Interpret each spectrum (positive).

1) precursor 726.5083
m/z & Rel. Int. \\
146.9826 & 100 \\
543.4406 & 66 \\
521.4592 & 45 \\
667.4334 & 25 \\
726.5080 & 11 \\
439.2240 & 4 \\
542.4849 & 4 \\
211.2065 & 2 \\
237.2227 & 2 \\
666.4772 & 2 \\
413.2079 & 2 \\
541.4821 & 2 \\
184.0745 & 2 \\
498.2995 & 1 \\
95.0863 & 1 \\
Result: Ion C38H74NNaO8P+, likely [M+Na]+ of C38H74NO8P; structure open. Class: Glycerophospholipids. Eluted at 16.5 min.

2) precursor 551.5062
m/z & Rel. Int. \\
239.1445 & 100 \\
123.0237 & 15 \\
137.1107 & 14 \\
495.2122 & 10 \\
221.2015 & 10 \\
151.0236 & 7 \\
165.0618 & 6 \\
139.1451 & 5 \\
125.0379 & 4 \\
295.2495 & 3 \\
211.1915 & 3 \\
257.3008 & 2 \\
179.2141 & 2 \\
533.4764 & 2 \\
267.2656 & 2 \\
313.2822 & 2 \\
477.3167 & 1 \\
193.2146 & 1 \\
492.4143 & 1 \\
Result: Ion formula probably C35H67O4+. Eluted at 16.6 min.

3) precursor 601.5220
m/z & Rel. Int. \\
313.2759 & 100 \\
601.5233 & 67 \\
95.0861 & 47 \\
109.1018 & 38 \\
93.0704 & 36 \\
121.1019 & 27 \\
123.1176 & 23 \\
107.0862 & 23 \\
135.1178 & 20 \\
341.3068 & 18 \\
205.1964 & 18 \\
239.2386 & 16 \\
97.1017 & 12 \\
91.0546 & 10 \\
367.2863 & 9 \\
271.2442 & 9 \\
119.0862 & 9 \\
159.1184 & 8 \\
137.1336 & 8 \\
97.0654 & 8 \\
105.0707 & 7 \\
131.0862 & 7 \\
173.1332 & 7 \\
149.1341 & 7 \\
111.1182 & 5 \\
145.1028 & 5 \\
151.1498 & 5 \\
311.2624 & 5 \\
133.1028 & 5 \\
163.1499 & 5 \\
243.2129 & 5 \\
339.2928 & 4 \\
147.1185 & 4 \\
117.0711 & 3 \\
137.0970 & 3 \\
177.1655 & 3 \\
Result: Ion formula probably C39H69O4+. Eluted at 16.6 min.

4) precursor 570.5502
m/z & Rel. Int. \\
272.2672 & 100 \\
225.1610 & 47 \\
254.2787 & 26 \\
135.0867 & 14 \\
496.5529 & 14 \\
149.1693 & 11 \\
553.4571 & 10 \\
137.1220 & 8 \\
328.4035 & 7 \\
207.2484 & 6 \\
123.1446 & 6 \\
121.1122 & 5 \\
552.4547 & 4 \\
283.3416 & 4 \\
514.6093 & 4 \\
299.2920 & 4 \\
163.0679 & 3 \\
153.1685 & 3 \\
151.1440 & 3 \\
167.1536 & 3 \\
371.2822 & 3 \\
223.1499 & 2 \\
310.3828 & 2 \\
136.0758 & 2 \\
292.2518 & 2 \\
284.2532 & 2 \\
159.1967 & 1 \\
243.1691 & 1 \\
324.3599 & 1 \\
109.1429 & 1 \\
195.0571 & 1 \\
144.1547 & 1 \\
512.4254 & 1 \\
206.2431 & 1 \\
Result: Ion formula probably C35H72NO4+. This scan alone may not settle the call. Much of the strong signal is not assigned to this ion. Eluted at 16.6 min.

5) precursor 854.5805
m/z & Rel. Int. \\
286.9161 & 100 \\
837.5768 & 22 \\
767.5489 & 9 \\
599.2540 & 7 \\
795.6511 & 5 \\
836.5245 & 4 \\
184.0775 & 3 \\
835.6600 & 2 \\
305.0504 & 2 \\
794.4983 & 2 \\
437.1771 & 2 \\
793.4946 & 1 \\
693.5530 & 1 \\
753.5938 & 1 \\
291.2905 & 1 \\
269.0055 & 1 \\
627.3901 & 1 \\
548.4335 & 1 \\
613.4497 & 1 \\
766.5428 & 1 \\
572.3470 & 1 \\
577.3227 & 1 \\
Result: Ion formula probably C43H85NO13P+. This scan alone may not settle the call. Much of the strong signal is not assigned to this ion. Eluted at 16.7 min.

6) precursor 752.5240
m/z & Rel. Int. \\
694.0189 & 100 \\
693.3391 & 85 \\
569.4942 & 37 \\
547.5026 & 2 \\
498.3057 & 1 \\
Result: Composition C40H76NNaO8P+; not identified further. This scan alone may not settle the call. Much of the strong signal is not assigned to this ion. Eluted at 16.8 min.

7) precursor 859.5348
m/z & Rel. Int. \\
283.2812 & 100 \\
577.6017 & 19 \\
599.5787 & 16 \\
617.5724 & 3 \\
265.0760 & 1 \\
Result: Ion formula probably C43H81NaO13P+. This scan alone may not settle the call. Much of the strong signal is not assigned to this ion. Eluted at 16.8 min.

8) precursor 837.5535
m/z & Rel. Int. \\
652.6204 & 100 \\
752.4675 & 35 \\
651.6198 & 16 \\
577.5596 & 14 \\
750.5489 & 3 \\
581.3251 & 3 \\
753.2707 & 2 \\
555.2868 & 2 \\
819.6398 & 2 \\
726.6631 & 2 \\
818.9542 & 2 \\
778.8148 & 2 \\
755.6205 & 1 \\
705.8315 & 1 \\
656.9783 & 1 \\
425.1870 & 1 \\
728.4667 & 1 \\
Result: Ion formula probably C43H82O13P+. This ion alone may not settle the call. Much of the strong signal is not assigned to this ion. Eluted at 16.8 min.

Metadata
Sample origin: Homo sapiens
Acquired on: LTQ Orbitrap Velos
Study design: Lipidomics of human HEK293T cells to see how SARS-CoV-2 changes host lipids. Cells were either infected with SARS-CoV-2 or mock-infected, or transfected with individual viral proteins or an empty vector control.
Material: cells
Strain: HEK293T
Time: 48 h
Treatment: viral protein S plasmid
Dataset: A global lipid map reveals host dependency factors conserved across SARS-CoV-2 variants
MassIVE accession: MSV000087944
